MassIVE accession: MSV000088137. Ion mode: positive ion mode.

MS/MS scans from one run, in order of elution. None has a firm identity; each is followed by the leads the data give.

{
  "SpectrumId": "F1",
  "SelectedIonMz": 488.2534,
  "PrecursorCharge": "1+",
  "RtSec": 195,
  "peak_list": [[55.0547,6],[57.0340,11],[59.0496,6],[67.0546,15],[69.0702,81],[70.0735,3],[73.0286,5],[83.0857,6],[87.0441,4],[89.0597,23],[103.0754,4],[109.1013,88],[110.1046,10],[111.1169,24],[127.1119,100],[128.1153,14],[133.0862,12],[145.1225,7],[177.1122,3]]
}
Fragments with one fitting formula: 145.1225 C8H17O2+, 133.0862 C6H13O3+, 127.1119 C8H15O+, 111.1169 C8H15+, 109.1013 C8H13+, 89.0597 C4H9O2+, 83.0857 C6H11+, 69.0702 C5H9+, 67.0546 C5H7+, 59.0496 C3H7O+, 57.0340 C3H5O+, 55.0547 C4H7+. Commonly read as 89.0597 (polyethylene glycol unit), though other structures fit. Ranked ion formulas (unconfirmed): C20H44NO8P2+ (87% of fragment height). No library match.

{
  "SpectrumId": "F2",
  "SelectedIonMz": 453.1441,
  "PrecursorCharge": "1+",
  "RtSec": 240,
  "peak_list": [[168.0808,10,"C12H10N+"],[178.0652,5,"C13H8N+"],[194.0730,16,"C11H13ClN+"],[195.0921,14,"C13H11N2+"],[196.0761,26,"C13H10NO+"],[203.0587,5,"C8H12ClN2O2+"],[205.0762,14,"C14H9N2+"],[206.0604,13,"C14H8NO+"],[208.0630,3],[222.0787,8,"C11H13ClN3+"],[223.0866,91,"C14H11N2O+"],[224.0900,13],[251.0927,100,"C14H11N4O+"],[252.0963,12]]
}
[M+H]+ of C22H21ClN6O3; a weak lead is CCCCc1nc(Cl)c(C(=O)O)n1Cc1ccc(-c2ccc(O)cc2-c2nn[nH]n2)cc1 or something close to it. (p = 0.52).
Candidates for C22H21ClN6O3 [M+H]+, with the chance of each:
- CCCCc1nc(Cl)c(C(=O)O)n1Cc1ccc(-c2ccccc2-c2nn[nH]n2)c(O)c1 (in silico) 0.09
- CCCCc1nc(Cl)c(C(=O)O)n1Cc1ccc(-c2ccc(O)cc2-c2nn[nH]n2)cc1 0.08
- CCCCc1nc(Cl)c(C(=O)O)n1Cc1ccc(-c2cc(O)ccc2-c2nn[nH]n2)cc1 (in silico) 0.04
- none of these 0.79

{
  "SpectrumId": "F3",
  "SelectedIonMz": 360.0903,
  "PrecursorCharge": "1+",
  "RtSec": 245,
  "peak_list": [[121.0650,5,"C8H9O+"],[136.0219,21,"C7H6NS+"],[149.0599,5,"C9H9O2+"],[164.0165,100,"C8H6NOS+"],[165.0203,8],[184.0432,4],[192.0117,24,"C9H6NO2S+"],[194.0275,13,"C9H8NO2S+"],[210.0222,46,"C9H8NO3S+"],[211.0257,5],[296.0741,4]]
}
Tentatively COc1ccc(C2Sc3ccccc3N(CC(=O)O)C(=O)C2O)cc1 (C18H17NO5S, [M+H]+). (p = 0.68).
Candidates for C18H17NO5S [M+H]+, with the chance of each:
- COc1ccc(C2Sc3ccccc3N(CC(=O)O)C(=O)C2O)cc1 0.68
- none of these 0.32

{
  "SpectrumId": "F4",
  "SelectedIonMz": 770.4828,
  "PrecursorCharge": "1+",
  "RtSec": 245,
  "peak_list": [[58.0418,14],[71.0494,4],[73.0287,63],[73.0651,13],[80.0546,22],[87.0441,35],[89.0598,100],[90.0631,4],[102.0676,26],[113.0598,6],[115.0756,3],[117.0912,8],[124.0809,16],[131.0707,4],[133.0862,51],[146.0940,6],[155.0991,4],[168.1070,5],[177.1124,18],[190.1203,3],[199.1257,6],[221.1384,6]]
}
Fragments with one fitting formula: 133.0862 C6H13O3+, 117.0912 C6H13O2+, 113.0598 C6H9O2+, 89.0598 C4H9O2+, 87.0441 C4H7O2+, 73.0651 C4H9O+, 73.0287 C3H5O2+. Commonly read as 133.0862 (polyethylene glycol unit), 89.0598 (polyethylene glycol unit), though other structures fit. Formula: undetermined. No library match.

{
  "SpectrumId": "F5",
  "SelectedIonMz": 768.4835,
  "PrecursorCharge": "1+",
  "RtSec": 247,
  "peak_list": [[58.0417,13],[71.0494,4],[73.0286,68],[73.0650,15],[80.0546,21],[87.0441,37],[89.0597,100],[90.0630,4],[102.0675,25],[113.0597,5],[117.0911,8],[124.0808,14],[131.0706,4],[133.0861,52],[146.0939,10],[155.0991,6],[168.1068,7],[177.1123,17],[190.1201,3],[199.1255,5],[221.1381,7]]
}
Fragments with one fitting formula: 133.0861 C6H13O3+, 117.0911 C6H13O2+, 89.0597 C4H9O2+, 87.0441 C4H7O2+, 73.0650 C4H9O+, 73.0286 C3H5O2+. Commonly read as 133.0861 (polyethylene glycol unit), 89.0597 (polyethylene glycol unit), though other structures fit. Formula: undetermined. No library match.

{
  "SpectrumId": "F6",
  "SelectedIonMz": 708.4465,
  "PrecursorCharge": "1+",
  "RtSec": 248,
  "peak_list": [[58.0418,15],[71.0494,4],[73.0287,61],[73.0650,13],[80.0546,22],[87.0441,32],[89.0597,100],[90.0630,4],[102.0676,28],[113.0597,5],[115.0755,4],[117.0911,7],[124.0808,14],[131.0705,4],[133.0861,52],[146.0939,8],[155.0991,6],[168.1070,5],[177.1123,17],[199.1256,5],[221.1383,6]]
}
Fragments with one fitting formula: 133.0861 C6H13O3+, 117.0911 C6H13O2+, 89.0597 C4H9O2+, 87.0441 C4H7O2+, 73.0650 C4H9O+, 73.0287 C3H5O2+. Commonly read as 133.0861 (polyethylene glycol unit), 89.0597 (polyethylene glycol unit), though other structures fit. Formula: undetermined. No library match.

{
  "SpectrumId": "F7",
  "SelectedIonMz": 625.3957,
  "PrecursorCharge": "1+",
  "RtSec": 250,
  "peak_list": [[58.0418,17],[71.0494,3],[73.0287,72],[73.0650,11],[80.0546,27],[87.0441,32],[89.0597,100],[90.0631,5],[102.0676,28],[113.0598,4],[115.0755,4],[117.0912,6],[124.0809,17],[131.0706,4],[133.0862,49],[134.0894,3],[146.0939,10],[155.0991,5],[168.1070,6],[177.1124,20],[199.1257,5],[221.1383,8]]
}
Fragments with one fitting formula: 133.0862 C6H13O3+, 117.0912 C6H13O2+, 89.0597 C4H9O2+, 87.0441 C4H7O2+, 73.0650 C4H9O+, 73.0287 C3H5O2+. Commonly read as 133.0862 (polyethylene glycol unit), 89.0597 (polyethylene glycol unit), though other structures fit. Formula: undetermined. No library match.

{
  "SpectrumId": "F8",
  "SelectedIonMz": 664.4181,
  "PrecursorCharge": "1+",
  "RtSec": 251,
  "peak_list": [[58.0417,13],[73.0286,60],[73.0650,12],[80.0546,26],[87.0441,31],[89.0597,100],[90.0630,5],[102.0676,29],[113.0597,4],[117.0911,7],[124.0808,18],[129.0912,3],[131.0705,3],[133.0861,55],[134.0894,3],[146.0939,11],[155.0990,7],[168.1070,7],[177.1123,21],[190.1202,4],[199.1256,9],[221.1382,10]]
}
Ranked ion formulas (unconfirmed): C33H63NO10P+ (82% of fragment height). Assuming C33H63NO10P+: fragment formulas: 221.1382 C10H21O5+, 177.1123 C8H17O4+, 133.0861 C6H13O3+, 117.0911 C6H13O2+, 113.0597 C6H9O2+, 89.0597 C4H9O2+, 87.0441 C4H7O2+, 73.0650 C4H9O+, 73.0286 C3H5O2+. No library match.

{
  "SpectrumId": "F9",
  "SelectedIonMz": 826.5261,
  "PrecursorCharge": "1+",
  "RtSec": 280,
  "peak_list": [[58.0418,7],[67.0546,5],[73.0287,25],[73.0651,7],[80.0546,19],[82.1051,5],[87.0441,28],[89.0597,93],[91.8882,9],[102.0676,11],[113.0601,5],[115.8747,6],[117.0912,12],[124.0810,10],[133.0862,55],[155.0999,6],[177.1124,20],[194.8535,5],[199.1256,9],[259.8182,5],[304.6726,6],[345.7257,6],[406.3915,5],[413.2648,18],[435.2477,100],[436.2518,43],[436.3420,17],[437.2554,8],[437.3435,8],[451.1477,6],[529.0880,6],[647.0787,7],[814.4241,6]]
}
Fragments with one fitting formula: 133.0862 C6H13O3+, 117.0912 C6H13O2+, 113.0601 C6H9O2+, 89.0597 C4H9O2+, 87.0441 C4H7O2+, 73.0651 C4H9O+, 73.0287 C3H5O2+. Commonly read as 133.0862 (polyethylene glycol unit), 89.0597 (polyethylene glycol unit), though other structures fit. Formula: undetermined. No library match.

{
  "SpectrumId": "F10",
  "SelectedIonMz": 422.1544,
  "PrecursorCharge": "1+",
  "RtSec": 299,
  "peak_list": [[81.0700,6,"C6H9+"],[95.9414,5],[97.0648,5,"C6H9O+"],[109.1015,7,"C8H13+"],[117.8613,5],[120.1485,5],[123.0806,7,"C8H11O+"],[149.0597,14,"C9H9O2+"],[163.1109,5],[185.1338,5,"C11H18FO+"],[207.0918,24,"C14H11N2+"],[241.1005,5],[256.1251,6,"C15H15FN3+"],[270.1402,97,"C16H17FN3+"],[271.1437,19],[283.1417,6],[284.1559,13,"C17H19FN3+"],[342.1618,7,"C19H21FN3O2+ (CH4O2S lost)"],[344.1777,8,"C19H23FN3O2+ (CH2O2S lost)"],[422.1544,100,"C20H25FN3O4S+ (precursor)"]]
}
Best ion formula, uncertain: C20H25FN3O4S+. (p = 0.65).
Candidates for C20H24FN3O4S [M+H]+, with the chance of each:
- CC(C)c1nc(N(C)S(C)(=O)=O)nc(-c2ccc(F)cc2)c1C=CC1OCCO1 0.19
- CCOC(=O)C=Cc1c(-c2ccc(F)cc2)nc(N(C)S(C)(=O)=O)nc1C(C)C 0.07
- none of these 0.74

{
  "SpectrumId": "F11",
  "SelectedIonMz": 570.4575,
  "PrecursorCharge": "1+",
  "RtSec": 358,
  "peak_list": [[57.0703,38,"C4H9+"],[69.0702,5,"C5H9+"],[71.0858,39,"C5H11+"],[73.0286,6,"C3H5O2+"],[73.0650,6,"C4H9O+"],[80.0545,3],[85.1012,25,"C6H13+"],[87.0441,8,"C4H7O2+"],[89.0597,100,"C4H9O2+"],[90.0630,5],[102.0676,3],[111.1168,3],[117.0911,5,"C6H13O2+"],[133.0861,52,"C6H13O3+"],[177.1122,14,"C8H17O4+"],[221.1383,3]]
}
[M+NH4]+ of C29H60O9; a weak lead is CCCCCCCCCCCCCOCCOCCOCCOCCOCCOCCOCCOCCO or something close to it. (p = 0.52).
Candidates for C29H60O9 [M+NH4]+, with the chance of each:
- CCCCCCCCCCCCCOCCOCCOCCOCCOCCOCCOCCOCCO 0.41
- CC(C)CCCCCCCCCCOCCOCCOCCOCCOCCOCCOCCOCCO 0.10
- none of these 0.49

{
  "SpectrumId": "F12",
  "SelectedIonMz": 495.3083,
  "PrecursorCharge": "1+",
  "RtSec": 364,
  "peak_list": [[55.0547,4],[57.0339,4],[57.0703,19,"C4H9+"],[59.0496,10,"C3H7O+"],[67.0546,6,"C5H7+"],[69.0701,6,"C5H9+"],[71.0858,15,"C5H11+"],[81.0700,10,"C6H9+"],[83.0857,6,"C6H11+"],[85.1012,13,"C6H13+"],[87.0442,8,"C4H7O2+"],[89.0597,19,"C4H9O2+"],[95.0855,11,"C7H11+"],[97.1012,5,"C7H13+"],[98.9842,58,"H4O4P+"],[103.0390,38,"C4H7O3+"],[103.0753,8,"C5H11O2+"],[109.1013,6,"C8H13+"],[131.0705,4],[133.0860,6,"C6H13O3+"],[147.1018,6,"C7H15O3+"],[155.0105,100,"C3H8O5P+"],[156.0139,4],[173.0212,19,"C3H10O6P+"],[229.0473,10,"C6H14O7P+"],[297.1541,3]]
}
Best ion formula, uncertain: C24H48O8P+. Class: Glycerophospholipids. (p = 0.78)

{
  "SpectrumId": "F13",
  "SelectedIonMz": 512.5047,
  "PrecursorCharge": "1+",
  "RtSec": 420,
  "peak_list": [[57.0703,9,"C4H9+"],[69.0337,4,"C4H5O+"],[69.0702,4],[70.0654,5,"C4H8N+"],[71.0858,3],[88.0757,15,"C4H10NO+"],[89.0597,4],[102.0915,16,"C5H12NO+"],[133.0861,3],[133.1015,11,"C10H13+"],[256.2635,100,"C16H34NO+"],[257.2670,15],[274.2740,4],[283.2631,81,"C18H35O2+"],[284.2665,16],[319.1900,7],[512.5056,32,"C32H66NO3+ (precursor)"]]
}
Best ion formula, uncertain: C32H66NO3+. This scan alone may not settle the call. (p = 0.67)

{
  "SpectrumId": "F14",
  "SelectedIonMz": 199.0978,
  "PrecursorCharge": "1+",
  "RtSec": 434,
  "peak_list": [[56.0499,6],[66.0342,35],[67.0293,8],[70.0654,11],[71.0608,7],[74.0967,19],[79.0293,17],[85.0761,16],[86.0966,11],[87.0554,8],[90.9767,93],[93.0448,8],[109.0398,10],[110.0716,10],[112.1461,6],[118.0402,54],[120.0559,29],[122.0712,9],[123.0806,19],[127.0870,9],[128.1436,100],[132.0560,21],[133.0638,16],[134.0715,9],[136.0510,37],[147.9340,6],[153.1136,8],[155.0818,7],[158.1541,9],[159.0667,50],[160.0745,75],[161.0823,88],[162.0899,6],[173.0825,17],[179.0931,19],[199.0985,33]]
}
Fragments with one fitting formula: 173.0825 C9H9N4+, 159.0667 C8H7N4+, 132.0560 C7H6N3+, 123.0806 C8H11O+, 120.0559 C6H6N3+, 118.0402 C6H4N3+, 93.0448 C5H5N2+, 85.0761 C4H9N2+, 79.0293 C4H3N2+, 71.0608 C3H7N2+, 67.0293 C3H3N2+, 66.0342 C4H4N+, 56.0499 C3H6N+. Formula: undetermined. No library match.

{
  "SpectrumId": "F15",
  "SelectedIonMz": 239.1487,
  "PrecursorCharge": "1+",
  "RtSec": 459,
  "peak_list": [[55.0547,8,"C4H7+"],[65.9892,6],[69.0702,10,"C5H9+"],[70.0656,8],[73.0287,21,"C3H5O2+"],[75.0487,6],[83.0607,6],[83.0855,8,"C6H11+"],[89.0597,100,"C4H9O2+"],[98.0601,5],[109.1011,7,"C8H13+"],[111.0444,6,"C6H7O2+"],[122.0713,6],[123.0806,26,"C8H11O+"],[133.0863,25,"C6H13O3+"],[135.0819,6],[157.0511,8],[158.0588,8],[159.0667,21],[161.0821,10],[171.0666,11],[173.0187,7],[173.0822,7],[195.1238,11,"C8H19O5+ (C2H4O lost)"],[198.0783,13],[198.2211,7],[199.0856,15],[200.0936,25]]
}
Tentatively pentaethylene glycol, OCCOCCOCCOCCOCCO (C10H22O6, [M+H]+). (p = 0.60).
Candidates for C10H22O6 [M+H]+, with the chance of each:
- pentaethylene glycol, OCCOCCOCCOCCOCCO 0.60
- none of these 0.40
